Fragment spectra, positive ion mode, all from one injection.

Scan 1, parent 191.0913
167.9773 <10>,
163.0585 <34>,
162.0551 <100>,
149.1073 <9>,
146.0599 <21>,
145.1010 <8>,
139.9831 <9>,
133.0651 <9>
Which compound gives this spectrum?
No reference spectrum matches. No formula scored well. Observed at 113 s.

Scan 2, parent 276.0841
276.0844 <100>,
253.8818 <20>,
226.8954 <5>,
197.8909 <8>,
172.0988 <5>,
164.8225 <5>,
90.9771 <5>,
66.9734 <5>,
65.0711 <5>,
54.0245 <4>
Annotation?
Tentative composition C12H15NNaO5+. Another ion of the same compound would help confirm this. Observed at 44 s.

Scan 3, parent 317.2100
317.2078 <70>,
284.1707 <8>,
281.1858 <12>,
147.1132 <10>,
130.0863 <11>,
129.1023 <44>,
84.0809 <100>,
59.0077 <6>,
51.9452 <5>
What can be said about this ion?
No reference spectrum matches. No formula scored well. Fragments with one fitting formula: 129.1023 C6H13N2O+, 84.0809 C5H10N+. Commonly read as 84.0809 (lysine or pipecolate immonium), though other structures fit. Observed at 131 s.

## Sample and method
Organism or sample type: Rattus norvegicus
MS platform: Q Exactive
Preparation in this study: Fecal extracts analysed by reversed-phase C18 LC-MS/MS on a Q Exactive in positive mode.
Treatment: control diet
Material: feces
Setting: normal light-dark cycle
Title: ONR Primary - Rat - fecal
